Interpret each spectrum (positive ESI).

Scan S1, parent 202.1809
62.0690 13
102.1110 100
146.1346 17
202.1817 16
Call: Ion formula probably C11H24NO2+. Some main peaks are unassigned, so the spectrum may be mixed. Elutes at 2.7 min.

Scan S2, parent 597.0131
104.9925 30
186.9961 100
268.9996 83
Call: Reads as salt cluster ion (C14H21O14Na8+). (p = 0.94). Elutes at 2.8 min.

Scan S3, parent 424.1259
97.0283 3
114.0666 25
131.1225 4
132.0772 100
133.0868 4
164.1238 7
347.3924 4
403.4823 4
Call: Small ions: 114.0666 C4H8N3O+. Ranked ion formulas (unconfirmed): C20H18N5O6+ 0.31. Elutes at 2.4 min.

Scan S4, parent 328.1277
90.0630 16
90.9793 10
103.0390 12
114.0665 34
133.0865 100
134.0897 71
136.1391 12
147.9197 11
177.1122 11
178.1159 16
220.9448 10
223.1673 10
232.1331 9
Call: Small ions: 133.0865 C6H13O3+, 114.0665 C4H8N3O+, 103.0390 C4H7O3+. Commonly read as 133.0865 (polyethylene glycol unit), though other structures fit. Elutes at 2.4 min.

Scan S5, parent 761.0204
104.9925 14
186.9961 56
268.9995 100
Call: Reads as salt cluster ion (C18H27O18Na10+). (p = 0.85). Elutes at 2.7 min.

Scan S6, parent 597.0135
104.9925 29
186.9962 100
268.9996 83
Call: Reads as salt cluster ion (C14H21O14Na8+). (p = 0.94). Elutes at 2.7 min.

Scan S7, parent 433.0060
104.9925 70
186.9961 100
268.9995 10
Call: Reads as salt cluster ion (C10H15O10Na6+). (p = 0.87). Elutes at 2.6 min.

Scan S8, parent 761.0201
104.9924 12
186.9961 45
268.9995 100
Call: Reads as salt cluster ion (C18H27O18Na10+). (p = 0.85). Elutes at 2.5 min.

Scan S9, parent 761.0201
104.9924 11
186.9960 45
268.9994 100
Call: Reads as salt cluster ion (C18H27O18Na10+). (p = 0.85). Elutes at 2.8 min.

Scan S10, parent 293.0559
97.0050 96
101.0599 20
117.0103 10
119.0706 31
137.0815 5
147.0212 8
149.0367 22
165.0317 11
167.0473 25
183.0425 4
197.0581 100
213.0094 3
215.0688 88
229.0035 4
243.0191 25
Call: Small ions: 119.0706 C5H11O3+, 101.0599 C5H9O2+. Ranked ion formulas (unconfirmed): C7H19O8P2+ 0.26; C12H15NaO5P+ 0.10. Elutes at 2.3 min.

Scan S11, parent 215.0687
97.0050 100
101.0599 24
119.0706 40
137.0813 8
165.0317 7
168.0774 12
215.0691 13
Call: Ion formula probably C6H16O6P+. Likely class: Organic phosphonic acids and derivatives. (p = 0.68). Elutes at 2.3 min.
Assigned peaks: 215.0691 C6H16O6P+ precursor; 165.0317 C5H10O4P+ (loss of CH6O2); 119.0706 C5H11O3+ (loss of CH5O3P); 101.0599 C5H9O2+; 97.0050 CH6O3P+

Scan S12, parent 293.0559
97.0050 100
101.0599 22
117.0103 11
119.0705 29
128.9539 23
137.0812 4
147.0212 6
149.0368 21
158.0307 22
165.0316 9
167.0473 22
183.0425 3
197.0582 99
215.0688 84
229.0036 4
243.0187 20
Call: Ion formula probably C7H19O8P2+. Another ion of the same compound would help confirm this. (p = 0.61). Elutes at 2.5 min.
Assigned peaks: 243.0187 C6H13O6P2+ (loss of CH6O2); 229.0036 C5H11O6P2+ (loss of C2H8O2); 197.0582 C6H14O5P+ (loss of CH5O3P); 167.0473 C5H12O4P+; 165.0316 C5H10O4P+; 149.0368 C5H10O3P+; 147.0212 C5H8O3P+; 119.0705 C5H11O3+; 101.0599 C5H9O2+; 97.0050 CH6O3P+

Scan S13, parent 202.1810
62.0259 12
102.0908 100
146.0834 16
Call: Ion formula C11H24NO2+; adduct and structure open. A better scan would help confirm this. (p = 0.95). Elutes at 2.8 min.
Possible structures for C11H23NO2 [M+H]+ (probability): 4-Hydroxy-1-(2-hydroxyethyl)-2,2,6,6-tetramethylpiperidine, CC1(C)CC(O)CC(C)(C)N1CCO (0.10); not listed (0.90)
Assigned peaks: 102.0908 C5H12NO+

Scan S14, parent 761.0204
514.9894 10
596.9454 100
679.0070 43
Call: Reads as salt cluster ion (C18H27O18Na10+). A better scan would help confirm this. (p = 0.84). Elutes at 2.7 min.

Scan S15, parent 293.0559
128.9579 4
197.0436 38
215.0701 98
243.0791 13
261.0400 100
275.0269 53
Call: Ion formula probably C7H19O8P2+. Another ion of the same compound would help confirm this. Some main peaks are unassigned, so the spectrum may be mixed. Elutes at 2.5 min.

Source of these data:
Organism: Homo sapiens
Mass spectrometer: LTQ Velos ETD
Clinical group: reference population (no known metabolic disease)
Method: lipidomics LC-MS/MS positive mode
Material: cerebrospinal fluid
Project: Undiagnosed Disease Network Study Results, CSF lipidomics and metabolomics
